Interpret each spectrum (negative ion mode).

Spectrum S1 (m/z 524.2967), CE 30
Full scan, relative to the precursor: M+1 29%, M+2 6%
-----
152.996|47 C3H6O5P-
437.267|100 C21H42O7P- loss of C3H5NO2
524.295|6 precursor
-----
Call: Probably LPS 18:0, C24H48NO9P, as [M-H]-. tR 230 s.

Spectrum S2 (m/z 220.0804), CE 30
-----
59.014|100 C2H3O2-
176.039|79
-----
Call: C8H14NO6-; most likely C8H15NO6 as [M-H]-. No structure assigned. This scan alone may not settle the call. The spectrum may be mixed. tR 238 s.
Structure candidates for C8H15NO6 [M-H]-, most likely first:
N-Acetyl-D-Mannosamine, CC(=O)NC(C=O)C(O)C(O)C(O)CO: 0.28
something else: 0.72

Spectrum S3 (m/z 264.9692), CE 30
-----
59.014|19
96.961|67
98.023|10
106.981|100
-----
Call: Reads as inorganic or metal-containing ion. The spectrum may be mixed. tR 228 s.

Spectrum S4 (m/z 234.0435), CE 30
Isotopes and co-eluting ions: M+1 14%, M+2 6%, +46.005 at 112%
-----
59.015|44 C2H3O2-
69.030|17
69.036|42
86.992|28 C3H3OS-
96.045|100 C5H6NO-
111.043|12
112.041|12 C5H6NO2-
120.045|12 C7H6NO-
138.055|27
152.035|19 C7H6NO3- loss of CH6O2S
-----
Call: Ion formula probably C8H12NO5S-. tR 228 s.

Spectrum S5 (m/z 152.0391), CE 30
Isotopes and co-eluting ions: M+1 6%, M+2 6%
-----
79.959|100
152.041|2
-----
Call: Ion formula probably C5H4N5O-. The selected precursor is its M+2 isotope peak. tR 229 s.

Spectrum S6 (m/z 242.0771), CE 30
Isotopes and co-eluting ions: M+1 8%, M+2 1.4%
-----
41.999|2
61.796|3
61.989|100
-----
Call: Ion formula probably C9H12N3O5-. This scan alone may not settle the call. tR 229 s.

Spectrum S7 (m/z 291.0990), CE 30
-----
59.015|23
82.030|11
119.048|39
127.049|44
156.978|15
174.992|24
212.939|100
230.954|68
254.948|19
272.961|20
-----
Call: Low-mass fragments fit 82.030 C4H4NO-, 59.015 C2H3O2-. The spectrum may be mixed. tR 239 s.

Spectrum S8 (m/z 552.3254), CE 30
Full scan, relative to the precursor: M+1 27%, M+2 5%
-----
78.960|3
152.994|32
437.271|4
465.298|100 C23H46O7P- loss of C3H5NO2
465.342|3
552.318|21
-----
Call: Probably LPS 20:0, C26H52NO9P, as [M-H]-. This scan alone may not settle the call. tR 227 s.

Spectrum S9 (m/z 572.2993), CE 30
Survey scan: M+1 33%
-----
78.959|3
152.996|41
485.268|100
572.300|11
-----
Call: A weak lead: LPS 20:1, C26H50NO9P, [M+Na-2H]-. Another ion of the same compound would help confirm this. tR 226 s.

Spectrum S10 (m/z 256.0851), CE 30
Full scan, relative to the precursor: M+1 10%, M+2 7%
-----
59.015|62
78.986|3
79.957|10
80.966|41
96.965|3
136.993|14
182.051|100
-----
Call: Tentative formulas, best first: C8H18NO6S-, score 0.41. tR 231 s.

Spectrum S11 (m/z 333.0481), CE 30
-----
59.016|3
96.961|12 HO4S-
113.025|3 C5H5O3-
174.993|7 C2H7O7S-
217.003|9 C4H9O8S-
241.001|24 C6H9O8S- loss of C3H8O3
272.961|5
296.956|6
314.971|4
333.051|100 precursor
-----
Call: Ion formula probably C9H17O11S-. tR 243 s.
Structure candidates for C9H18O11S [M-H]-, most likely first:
O=S(=O)(O)C1(O)C(O)C(CO)OC(OCC(O)CO)C1O: 0.06
O=S(=O)(O)OC1C(O)C(CO)OC(OCC(O)CO)C1O (in silico): 0.06
O=S(=O)(O)OC1C(O)C(CO)OC(OC(CO)CO)C1O (in silico): 0.05
something else: 0.83

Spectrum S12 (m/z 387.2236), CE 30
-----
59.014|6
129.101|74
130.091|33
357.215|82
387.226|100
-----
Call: Ion formula probably C17H31N4O6-. tR 230 s.

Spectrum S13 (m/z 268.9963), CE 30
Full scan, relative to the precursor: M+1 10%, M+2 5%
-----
96.961|15 HO4S-
99.009|11 C4H3O3-
113.993|7
129.019|100 C5H5O4-
174.018|16 C6H6O6-•
189.039|38
-----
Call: C7H9O9S-; most likely C7H10O9S as [M-H]-. No structure assigned. tR 242 s.
Structure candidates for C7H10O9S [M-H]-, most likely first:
COC1=C(OS(=O)(=O)O)C(=O)OC1C(O)CO (in silico): 0.13
COC1=C(OS(=O)(=O)O)C(C(O)CO)OC1=O (in silico): 0.08
something else: 0.79

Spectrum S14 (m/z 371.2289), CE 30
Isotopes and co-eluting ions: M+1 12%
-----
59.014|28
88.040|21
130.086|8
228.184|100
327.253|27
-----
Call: Low-mass fragments fit 88.040 C3H6NO2-, 59.014 C2H3O2-. Tentative formulas, best first: C17H31N4O5-, score 0.48. tR 224 s.

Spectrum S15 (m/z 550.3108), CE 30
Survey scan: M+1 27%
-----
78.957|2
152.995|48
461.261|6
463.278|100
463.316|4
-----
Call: Ion formula C26H49NO9P-; adduct and structure open. tR 228 s.

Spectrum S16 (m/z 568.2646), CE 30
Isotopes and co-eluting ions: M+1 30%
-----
152.995|51
234.038|15 C4H13NO8P-
481.233|100 C25H38O7P- loss of C3H5NO2
494.356|21
-----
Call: Probably LPS 22:6, C28H44NO9P, as [M-H]-. tR 228 s.

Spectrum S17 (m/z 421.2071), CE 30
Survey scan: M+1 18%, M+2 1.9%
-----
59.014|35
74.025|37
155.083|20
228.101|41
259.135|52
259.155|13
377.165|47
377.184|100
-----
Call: Precursor loses C6H10O5 to 259.155. Low-mass fragments fit 74.025 C2H4NO2-, 59.014 C2H3O2-. tR 242 s.

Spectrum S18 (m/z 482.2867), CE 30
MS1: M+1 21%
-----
78.961|4
265.142|2
395.256|100 C19H40O6P- loss of C3H5NO2
-----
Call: A weak lead: LPS O-16:0, C22H46NO8P, [M-H]-. This scan alone may not settle the call. tR 236 s.

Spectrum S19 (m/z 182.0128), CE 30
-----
79.957|100
80.966|25 HO3S-
136.992|24 C3H5O4S- loss of CH3NO
-----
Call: C4H8NO5S-; most likely C4H9NO5S as [M-H]-. No structure assigned. The spectrum may be mixed. tR 228 s.
Structure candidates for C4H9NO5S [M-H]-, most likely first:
Homocysteic acid, NC(CCS(=O)(=O)O)C(=O)O: 0.15
something else: 0.85

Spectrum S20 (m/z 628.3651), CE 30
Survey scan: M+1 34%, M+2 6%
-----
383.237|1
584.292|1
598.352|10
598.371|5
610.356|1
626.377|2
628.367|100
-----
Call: No annotation. tR 233 s.

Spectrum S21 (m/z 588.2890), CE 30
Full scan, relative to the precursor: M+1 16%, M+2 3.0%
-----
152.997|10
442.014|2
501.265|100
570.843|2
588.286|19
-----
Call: Ion formula probably C28H47NO10P-. This scan alone may not settle the call. tR 240 s.

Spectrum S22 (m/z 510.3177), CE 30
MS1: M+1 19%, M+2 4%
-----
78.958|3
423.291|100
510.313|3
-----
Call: Ion formula C24H49NO8P-; adduct and structure open. tR 232 s.

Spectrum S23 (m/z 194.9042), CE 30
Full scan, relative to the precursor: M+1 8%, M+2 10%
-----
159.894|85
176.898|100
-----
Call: Reads as inorganic or metal-containing ion. tR 238 s.

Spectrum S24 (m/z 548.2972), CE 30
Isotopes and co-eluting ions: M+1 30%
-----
78.959|6 O3P-
152.995|2
171.007|100 C3H8O6P-
461.263|2
548.299|11 precursor
-----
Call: A weak lead: LPS 20:2, C26H48NO9P, [M-H]-. tR 235 s.

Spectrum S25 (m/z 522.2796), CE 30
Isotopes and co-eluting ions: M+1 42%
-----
152.998|100
435.246|41
435.264|31 C24H37NO6-•
-----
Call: A weak lead: LPS 18:1, C24H46NO9P, [M-H]-. tR 224 s.

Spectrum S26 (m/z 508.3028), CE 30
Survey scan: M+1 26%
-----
78.960|4
182.042|2
421.271|100 C21H42O6P- loss of C3H5NO2
508.310|2 precursor
-----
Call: Probably LPS O-18:1, C24H48NO8P, as [M-H]-. tR 233 s.

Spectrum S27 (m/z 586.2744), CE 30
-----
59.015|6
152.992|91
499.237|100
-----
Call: Ion formula probably C28H45NO10P-. This scan alone may not settle the call. tR 228 s.

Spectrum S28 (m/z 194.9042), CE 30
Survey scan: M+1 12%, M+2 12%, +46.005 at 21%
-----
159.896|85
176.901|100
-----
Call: Reads as inorganic or metal-containing ion. This scan alone may not settle the call. tR 226 s.

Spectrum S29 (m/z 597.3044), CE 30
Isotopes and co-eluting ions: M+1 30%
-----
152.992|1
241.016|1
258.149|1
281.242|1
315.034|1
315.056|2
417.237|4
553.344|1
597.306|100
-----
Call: Ion formula C27H50O12P-; adduct and structure open. tR 235 s.

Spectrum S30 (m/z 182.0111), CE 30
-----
79.958|100
80.965|11 HO3S-
136.988|11
-----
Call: C4H8NO5S-; most likely C4H9NO5S as [M-H]-. No structure assigned. tR 224 s.
Structure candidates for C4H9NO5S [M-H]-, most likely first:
Homocysteic acid, NC(CCS(=O)(=O)O)C(=O)O: 0.15
something else: 0.85

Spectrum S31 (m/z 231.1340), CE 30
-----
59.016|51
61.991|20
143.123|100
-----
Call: Ion formula probably C10H19N2O4-. Some main peaks are unassigned, so the spectrum may be mixed. tR 233 s.

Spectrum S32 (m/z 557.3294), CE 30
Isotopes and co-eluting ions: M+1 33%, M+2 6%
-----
243.147|4
312.192|3 C15H26N3O4-
527.271|1
527.320|37 C24H43N6O7- loss of CH2O
527.417|1
539.316|3 C25H43N6O7- loss of H2O
539.334|1
555.539|1
557.328|100 precursor
-----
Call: C25H45N6O8-; most likely C25H46N6O8 as [M-H]-. No structure assigned. tR 223 s.

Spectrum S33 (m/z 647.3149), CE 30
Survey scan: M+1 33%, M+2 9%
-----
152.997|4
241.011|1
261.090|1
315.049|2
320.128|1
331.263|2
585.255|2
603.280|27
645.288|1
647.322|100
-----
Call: Ion formula C31H52O12P-; adduct and structure open. This scan alone may not settle the call. tR 223 s.

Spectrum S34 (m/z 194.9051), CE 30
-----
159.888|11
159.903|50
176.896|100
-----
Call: Reads as inorganic or metal-containing ion. This scan alone may not settle the call. tR 244 s.

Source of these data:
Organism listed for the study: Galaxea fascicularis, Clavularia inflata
Instrument: ABI Sciex 6600 TripleTOF
Time: 72 h
Method: HILIC, negative mode
Treatment: heat stress (33 °C)
Material: whole coral holobiont
Sample: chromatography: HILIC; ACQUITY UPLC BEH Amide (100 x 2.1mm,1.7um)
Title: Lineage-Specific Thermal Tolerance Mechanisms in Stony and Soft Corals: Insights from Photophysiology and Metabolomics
